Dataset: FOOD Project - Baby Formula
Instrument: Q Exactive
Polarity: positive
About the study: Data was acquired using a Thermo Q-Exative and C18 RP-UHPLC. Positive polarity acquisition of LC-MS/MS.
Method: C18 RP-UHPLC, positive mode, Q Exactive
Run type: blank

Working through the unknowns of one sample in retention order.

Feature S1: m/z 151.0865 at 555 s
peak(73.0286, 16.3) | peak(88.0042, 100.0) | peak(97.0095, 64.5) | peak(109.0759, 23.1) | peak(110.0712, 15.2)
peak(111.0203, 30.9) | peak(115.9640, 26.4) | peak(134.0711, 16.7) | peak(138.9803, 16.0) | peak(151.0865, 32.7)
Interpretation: Best ion formula, uncertain: C8H11N2O+.

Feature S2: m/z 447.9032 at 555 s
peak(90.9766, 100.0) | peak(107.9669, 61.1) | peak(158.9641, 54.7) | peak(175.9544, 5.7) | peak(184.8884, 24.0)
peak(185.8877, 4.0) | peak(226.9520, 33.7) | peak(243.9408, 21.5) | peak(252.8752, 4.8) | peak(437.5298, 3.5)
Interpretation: Reads as inorganic or metal-containing ion. Estimated probability 0.80.

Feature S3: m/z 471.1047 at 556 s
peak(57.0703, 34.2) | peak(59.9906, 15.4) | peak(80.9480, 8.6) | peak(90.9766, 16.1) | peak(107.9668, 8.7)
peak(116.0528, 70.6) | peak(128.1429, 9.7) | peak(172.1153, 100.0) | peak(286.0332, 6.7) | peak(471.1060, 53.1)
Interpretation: Reads as aluminium adduct ion (AlC17H25O12Na+). Estimated probability 0.61.

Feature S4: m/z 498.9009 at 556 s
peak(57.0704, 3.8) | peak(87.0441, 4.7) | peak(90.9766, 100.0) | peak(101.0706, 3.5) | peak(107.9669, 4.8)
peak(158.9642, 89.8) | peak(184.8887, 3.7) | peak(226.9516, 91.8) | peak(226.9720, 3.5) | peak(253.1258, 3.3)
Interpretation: Reads as salt cluster ion (C7H3O10F6Na6+). Estimated probability 0.96.

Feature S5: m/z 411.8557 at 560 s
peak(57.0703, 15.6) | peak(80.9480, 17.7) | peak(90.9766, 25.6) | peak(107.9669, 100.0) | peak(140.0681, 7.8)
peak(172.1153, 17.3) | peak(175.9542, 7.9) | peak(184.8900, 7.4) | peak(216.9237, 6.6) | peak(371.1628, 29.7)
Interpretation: Reads as inorganic or metal-containing ion. Estimated probability 0.80.

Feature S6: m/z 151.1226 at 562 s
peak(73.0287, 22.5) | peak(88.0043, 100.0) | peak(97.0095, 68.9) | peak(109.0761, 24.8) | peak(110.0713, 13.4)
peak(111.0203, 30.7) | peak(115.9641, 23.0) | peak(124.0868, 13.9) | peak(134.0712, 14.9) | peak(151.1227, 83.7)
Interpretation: Precursor loses C3H6 to 109.0761.

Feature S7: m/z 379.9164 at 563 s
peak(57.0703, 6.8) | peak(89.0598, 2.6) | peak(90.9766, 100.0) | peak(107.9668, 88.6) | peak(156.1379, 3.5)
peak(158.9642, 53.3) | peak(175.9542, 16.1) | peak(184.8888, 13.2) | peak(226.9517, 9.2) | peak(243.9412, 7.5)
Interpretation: Reads as inorganic or metal-containing ion. Estimated probability 0.80.

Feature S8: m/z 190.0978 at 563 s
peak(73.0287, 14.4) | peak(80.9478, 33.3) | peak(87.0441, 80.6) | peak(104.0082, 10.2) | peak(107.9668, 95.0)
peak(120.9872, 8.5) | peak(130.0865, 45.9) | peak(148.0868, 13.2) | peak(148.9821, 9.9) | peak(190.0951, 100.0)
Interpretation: Precursor loses C2H2O to 148.0868.

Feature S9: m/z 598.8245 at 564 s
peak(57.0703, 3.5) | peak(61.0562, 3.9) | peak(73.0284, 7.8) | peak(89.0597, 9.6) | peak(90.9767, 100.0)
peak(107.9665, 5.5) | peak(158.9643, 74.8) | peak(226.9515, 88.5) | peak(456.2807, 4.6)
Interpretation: Reads as inorganic or metal-containing ion. Estimated probability 0.80.

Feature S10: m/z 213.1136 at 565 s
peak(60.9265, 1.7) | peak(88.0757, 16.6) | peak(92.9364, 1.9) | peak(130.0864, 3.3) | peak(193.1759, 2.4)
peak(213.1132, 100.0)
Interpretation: Ranked ion formulas (unconfirmed): C12H13N4+ 0.09.

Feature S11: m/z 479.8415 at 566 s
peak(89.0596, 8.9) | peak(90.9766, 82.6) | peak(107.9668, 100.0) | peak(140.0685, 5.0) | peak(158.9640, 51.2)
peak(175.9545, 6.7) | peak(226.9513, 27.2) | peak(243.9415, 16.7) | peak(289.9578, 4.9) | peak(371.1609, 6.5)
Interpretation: Reads as inorganic or metal-containing ion. Estimated probability 0.80.

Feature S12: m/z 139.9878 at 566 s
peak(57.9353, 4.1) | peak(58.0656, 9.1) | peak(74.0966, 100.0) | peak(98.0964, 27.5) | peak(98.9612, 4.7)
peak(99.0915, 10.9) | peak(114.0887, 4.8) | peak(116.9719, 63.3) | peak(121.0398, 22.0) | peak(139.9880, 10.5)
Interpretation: Unknown.

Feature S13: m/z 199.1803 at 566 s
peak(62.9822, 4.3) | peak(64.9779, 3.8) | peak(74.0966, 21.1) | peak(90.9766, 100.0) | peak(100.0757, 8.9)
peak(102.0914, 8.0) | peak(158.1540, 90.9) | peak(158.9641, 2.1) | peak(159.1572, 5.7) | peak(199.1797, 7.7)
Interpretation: Best ion formula, uncertain: C11H23N2O+. Estimated probability 0.89.
Fragment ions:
- 74.0966 C4H12N+
- 100.0757 C5H10NO+
- 102.0914 C5H12NO+
- 158.1540 C9H20NO+
- 199.1797 C11H23N2O+ precursor

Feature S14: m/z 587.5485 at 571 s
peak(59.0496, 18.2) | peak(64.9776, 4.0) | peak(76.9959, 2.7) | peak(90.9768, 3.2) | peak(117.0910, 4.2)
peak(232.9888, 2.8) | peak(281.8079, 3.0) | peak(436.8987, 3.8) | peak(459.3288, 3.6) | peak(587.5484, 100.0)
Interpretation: Composition C36H72N2NaO2+; not identified further. Another ion of the same compound would help confirm this.

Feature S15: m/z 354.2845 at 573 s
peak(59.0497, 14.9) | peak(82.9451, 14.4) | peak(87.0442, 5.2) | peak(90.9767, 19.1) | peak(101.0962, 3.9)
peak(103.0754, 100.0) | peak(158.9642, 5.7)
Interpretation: Tentatively CCCCOCCOCCOCOCCOCCOCCCC (C17H36O6, [M+NH4]+). Estimated probability 0.60.
Possible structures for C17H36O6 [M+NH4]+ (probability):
- CCCCOCCOCCOCOCCOCCOCCCC (0.60)
- other (0.40)
Fragment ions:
- 59.0497 C3H7O+
- 87.0442 C4H7O2+
- 103.0754 C5H11O2+
